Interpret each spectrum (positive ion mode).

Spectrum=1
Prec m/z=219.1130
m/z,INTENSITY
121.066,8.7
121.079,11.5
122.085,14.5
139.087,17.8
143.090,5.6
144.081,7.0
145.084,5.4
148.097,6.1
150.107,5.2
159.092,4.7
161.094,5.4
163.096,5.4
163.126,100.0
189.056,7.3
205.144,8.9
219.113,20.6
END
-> Best ion formula, uncertain: C12H15N2O2+. This scan alone may not settle the call. Some main peaks are unassigned, so the spectrum may be mixed. RT 1.6 min.

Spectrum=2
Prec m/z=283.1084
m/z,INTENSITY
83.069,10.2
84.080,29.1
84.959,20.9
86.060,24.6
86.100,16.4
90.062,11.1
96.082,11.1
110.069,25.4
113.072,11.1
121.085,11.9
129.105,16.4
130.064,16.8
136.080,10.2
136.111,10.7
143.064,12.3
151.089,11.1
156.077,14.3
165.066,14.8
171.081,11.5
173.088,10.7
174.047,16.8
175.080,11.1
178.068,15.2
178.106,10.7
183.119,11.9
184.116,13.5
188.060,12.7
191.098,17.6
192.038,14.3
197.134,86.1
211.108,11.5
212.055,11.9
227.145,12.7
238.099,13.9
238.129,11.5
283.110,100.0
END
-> Low-mass fragments fit 113.072 C5H9N2O+, 96.082 C6H10N+, 86.060 C4H8NO+, 84.080 C5H10N+. No formula scored well. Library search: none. RT 1.6 min.

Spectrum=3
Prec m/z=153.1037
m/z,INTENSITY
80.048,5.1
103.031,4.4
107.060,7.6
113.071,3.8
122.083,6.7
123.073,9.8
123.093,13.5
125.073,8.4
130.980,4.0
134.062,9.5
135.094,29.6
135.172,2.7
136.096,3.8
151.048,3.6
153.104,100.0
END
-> Precursor loses C2H4 to 125.073, CH2O to 123.093. Low-mass fragments fit 123.093 C7H11N2+, 113.071 C5H9N2O+. No formula scored well. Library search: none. RT 1.6 min.

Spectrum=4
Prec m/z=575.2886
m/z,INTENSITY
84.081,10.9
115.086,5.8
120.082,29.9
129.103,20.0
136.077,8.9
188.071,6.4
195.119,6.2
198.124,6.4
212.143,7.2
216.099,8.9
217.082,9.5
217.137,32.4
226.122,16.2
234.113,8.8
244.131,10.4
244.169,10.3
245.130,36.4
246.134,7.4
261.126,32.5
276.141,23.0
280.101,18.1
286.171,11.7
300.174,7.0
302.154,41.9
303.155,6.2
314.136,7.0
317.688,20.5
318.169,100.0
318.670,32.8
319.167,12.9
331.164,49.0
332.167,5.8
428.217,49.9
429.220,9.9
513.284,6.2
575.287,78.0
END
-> Likely formula C27H38N6O8 ([M+H]+, ion C27H39N6O8+). Estimated probability 0.83. RT 1.6 min.
Fragment ions: 575.287 C27H39N6O8+ (precursor); 513.284 C26H37N6O5+ (CH2O3 lost); 286.171 C8H24N5O6+; 276.141 C12H22NO6+; 261.126 C19H17O+; 244.169 C16H22NO+; 244.131 C15H18NO2+; 234.113 C13H16NO3+; 226.122 C15H16NO+; 212.143 C15H18N+; 188.071 C11H10NO2+; 129.103 C6H13N2O+; 115.086 C5H11N2O+; 84.081 C5H10N+
Chance of each structure for C27H38N6O8 [M+H]+: 0.48 NC(=O)CCC(NC(=O)C1CCCN1C(=O)C1CCCN1C(=O)C(N)Cc1ccccc1)C(=O)NC(CO)C(=O)O; 0.52 not listed

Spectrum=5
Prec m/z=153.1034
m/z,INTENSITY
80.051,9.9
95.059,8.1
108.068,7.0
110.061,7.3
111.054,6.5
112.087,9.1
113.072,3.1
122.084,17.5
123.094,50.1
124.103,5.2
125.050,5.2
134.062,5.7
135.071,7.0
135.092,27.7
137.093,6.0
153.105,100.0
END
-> Precursor loses H2O to 135.092. Low-mass fragments fit 113.072 C5H9N2O+. No formula scored well. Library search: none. RT 1.6 min.

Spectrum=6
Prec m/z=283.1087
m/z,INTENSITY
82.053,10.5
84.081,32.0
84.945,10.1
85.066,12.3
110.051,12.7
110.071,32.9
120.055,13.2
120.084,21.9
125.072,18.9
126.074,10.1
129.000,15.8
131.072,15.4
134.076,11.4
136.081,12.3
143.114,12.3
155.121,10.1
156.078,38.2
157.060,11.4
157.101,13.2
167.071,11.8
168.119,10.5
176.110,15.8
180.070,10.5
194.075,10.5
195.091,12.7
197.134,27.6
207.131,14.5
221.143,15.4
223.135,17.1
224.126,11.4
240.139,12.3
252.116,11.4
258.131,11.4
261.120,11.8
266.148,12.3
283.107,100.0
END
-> Best ion formula, uncertain: C14H16N2NaO3+. This ion alone may not settle the call. RT 1.6 min.

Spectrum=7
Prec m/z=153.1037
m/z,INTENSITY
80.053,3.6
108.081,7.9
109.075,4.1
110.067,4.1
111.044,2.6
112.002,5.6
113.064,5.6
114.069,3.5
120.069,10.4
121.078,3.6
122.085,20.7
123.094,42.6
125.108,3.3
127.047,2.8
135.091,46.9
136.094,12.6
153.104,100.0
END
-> Precursor loses CH2O to 123.094, CH3NO to 108.081. Low-mass fragments fit 125.108 C7H13N2+, 108.081 C7H10N+. No formula scored well. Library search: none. RT 1.6 min.

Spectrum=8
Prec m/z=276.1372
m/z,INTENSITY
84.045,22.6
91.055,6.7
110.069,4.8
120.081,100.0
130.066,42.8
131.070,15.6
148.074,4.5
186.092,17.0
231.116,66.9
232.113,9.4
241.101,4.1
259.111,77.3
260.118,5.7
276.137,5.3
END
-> Likely Cyclo(S-Phe-S-Gln), NC(=O)CCC1NC(=O)C(Cc2ccccc2)NC1=O or a close isomer (C14H17N3O3, [M+H]+). Likely class: Carboxylic acids and derivatives. Estimated probability 0.73. RT 1.7 min.
Fragment ions: 276.137 C14H18N3O3+ (precursor); 186.092 C12H12NO+ (C2H6N2O2 lost); 148.074 C9H10NO+ (C5H8N2O2 lost); 130.066 C9H8N+ (C5H10N2O3 lost); 120.081 C8H10N+ (C6H8N2O3 lost); 110.069 C5H8N3+ (C9H10O3 lost); 91.055 C7H7+ (C7H11N3O3 lost); 84.045 C4H6NO+ (C10H12N2O2 lost)
Chance of each structure for C14H17N3O3 [M+H]+: 0.73 Cyclo(S-Phe-S-Gln), NC(=O)CCC1NC(=O)C(Cc2ccccc2)NC1=O; 0.27 not listed

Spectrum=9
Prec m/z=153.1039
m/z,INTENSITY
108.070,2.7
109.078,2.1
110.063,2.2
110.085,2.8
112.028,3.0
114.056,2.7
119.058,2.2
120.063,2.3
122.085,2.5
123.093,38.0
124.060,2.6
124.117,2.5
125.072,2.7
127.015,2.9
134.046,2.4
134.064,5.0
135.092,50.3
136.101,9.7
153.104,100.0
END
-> Likely formula C8H12N2O ([M+H]+, ion C8H13N2O+). This scan alone may not settle the call. Estimated probability 0.90. RT 1.7 min.
Fragment ions: 153.104 C8H13N2O+ (precursor); 135.092 C8H11N2+ (H2O lost); 125.072 C6H9N2O+ (C2H4 lost); 123.093 C7H11N2+ (CH2O lost); 119.058 C7H7N2+ (CH6O lost)

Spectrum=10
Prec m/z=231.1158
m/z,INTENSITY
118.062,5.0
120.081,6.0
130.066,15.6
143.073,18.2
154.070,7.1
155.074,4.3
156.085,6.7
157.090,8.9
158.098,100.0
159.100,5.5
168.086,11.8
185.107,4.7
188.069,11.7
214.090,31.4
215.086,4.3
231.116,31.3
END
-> Precursor loses NH3 to 214.090. Formula candidates: C10H19N2O2S+ 0.73. Top candidate: [M+H]+ of C10H18N2O2S. If C10H19N2O2S+: peaks explained: 215.086 C9H15N2O2S+, 214.090 C10H16NO2S+, 158.098 C8H16NS+, 156.085 C8H14NS+, 120.081 C8H10N+. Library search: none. RT 1.7 min.

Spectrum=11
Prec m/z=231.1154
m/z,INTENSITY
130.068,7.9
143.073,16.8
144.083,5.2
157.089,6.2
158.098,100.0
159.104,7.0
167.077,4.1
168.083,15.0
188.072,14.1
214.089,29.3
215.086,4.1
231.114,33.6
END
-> Ion formula C13H15N2O2+; adduct and structure open. Some main peaks are unassigned, so the spectrum may be mixed. RT 1.7 min.

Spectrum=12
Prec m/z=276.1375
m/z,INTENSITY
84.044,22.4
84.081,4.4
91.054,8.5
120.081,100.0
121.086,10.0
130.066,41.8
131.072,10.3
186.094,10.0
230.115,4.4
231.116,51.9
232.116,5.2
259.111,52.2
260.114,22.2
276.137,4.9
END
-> Likely Cyclo(S-Phe-S-Gln), NC(=O)CCC1NC(=O)C(Cc2ccccc2)NC1=O or a close isomer (C14H17N3O3, [M+H]+). Likely class: Carboxylic acids and derivatives. Estimated probability 0.73. RT 1.7 min.
Fragment ions: 130.066 C9H8N+ (C5H10N2O3 lost); 120.081 C8H10N+ (C6H8N2O3 lost); 91.054 C7H7+ (C7H11N3O3 lost); 84.081 C5H10N+ (C9H8N2O3 lost); 84.044 C4H6NO+ (C10H12N2O2 lost)
Chance of each structure for C14H17N3O3 [M+H]+: 0.73 Cyclo(S-Phe-S-Gln), NC(=O)CCC1NC(=O)C(Cc2ccccc2)NC1=O; 0.27 not listed

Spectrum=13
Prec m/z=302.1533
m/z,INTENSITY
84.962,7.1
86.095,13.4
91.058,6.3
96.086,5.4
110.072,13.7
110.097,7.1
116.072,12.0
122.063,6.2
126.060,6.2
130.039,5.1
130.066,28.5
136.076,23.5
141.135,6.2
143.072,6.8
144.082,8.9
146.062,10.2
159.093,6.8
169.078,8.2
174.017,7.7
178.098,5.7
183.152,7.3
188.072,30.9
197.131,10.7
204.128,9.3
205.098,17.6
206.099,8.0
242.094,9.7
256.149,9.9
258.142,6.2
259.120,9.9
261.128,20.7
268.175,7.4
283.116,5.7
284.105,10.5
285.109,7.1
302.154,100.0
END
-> Precursor loses CH2O2 to 256.149. Formula candidates: C13H24N3O3S+ 0.86. Top candidate: [M+H]+ of C13H23N3O3S. If C13H24N3O3S+: assigned ions: 261.128 C11H21N2O3S+, 256.149 C12H22N3OS+, 242.094 C10H16N3O2S+, 188.072 C8H14NO2S+, 178.098 C9H12N3O+, 169.078 C8H13N2S+, 159.093 C10H11N2+, 146.062 C6H12NOS+, 144.082 C10H10N+, 136.076 C8H10NO+, 130.066 C9H8N+, 130.039 C7H4N3+, 122.063 C4H12NOS+, 116.072 C5H10NO2+, 110.097 C7H12N+, 91.058 C4H11S+, 86.095 C5H12N+. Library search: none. RT 1.7 min.

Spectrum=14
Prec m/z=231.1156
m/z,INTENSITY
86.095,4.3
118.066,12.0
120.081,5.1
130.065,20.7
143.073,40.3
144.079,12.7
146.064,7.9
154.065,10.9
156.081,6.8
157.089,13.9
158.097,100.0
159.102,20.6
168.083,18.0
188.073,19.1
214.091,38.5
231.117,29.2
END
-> [M+H]+ of C13H14N2O2; best candidate, uncertain: Tetrahydroharman-3-carboxylic acid, CC1NC(C(=O)O)Cc2c1[nH]c1ccccc21. Estimated probability 0.57. RT 1.7 min.
Fragment ions: 158.097 C11H12N+ (C2H3NO2 lost); 156.081 C11H10N+ (C2H5NO2 lost); 154.065 C11H8N+ (C2H7NO2 lost); 130.065 C9H8N+ (C4H7NO2 lost); 120.081 C8H10N+ (C5H5NO2 lost); 118.066 C8H8N+ (C5H7NO2 lost)
Chance of each structure for C13H14N2O2 [M+H]+: 0.57 Tetrahydroharman-3-carboxylic acid, CC1NC(C(=O)O)Cc2c1[nH]c1ccccc21; 0.43 not listed

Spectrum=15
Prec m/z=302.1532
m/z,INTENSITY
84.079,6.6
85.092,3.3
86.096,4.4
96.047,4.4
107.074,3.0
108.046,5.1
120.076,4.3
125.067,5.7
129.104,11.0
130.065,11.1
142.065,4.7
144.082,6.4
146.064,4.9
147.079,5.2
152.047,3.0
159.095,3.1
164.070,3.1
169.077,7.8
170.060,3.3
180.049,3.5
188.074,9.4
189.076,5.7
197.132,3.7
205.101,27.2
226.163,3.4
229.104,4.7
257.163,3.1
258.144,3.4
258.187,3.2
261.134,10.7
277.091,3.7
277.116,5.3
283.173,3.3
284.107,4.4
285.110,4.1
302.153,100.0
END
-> Low-mass fragments fit 142.065 C10H8N+, 130.065 C9H8N+, 86.096 C5H12N+, 84.079 C5H10N+. No formula scored well. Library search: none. RT 1.7 min.

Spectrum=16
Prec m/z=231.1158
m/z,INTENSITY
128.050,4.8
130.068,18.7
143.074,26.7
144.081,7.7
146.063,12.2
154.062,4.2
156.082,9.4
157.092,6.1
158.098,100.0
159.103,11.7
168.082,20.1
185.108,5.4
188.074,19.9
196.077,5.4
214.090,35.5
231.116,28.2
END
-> Ion formula C13H15N2O2+; adduct and structure open. RT 1.7 min.

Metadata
Species: Lactococcus lactis
Instrument: maXis 4G
Run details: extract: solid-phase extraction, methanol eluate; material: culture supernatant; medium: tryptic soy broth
Title: AMG Bloom Attack
MassIVE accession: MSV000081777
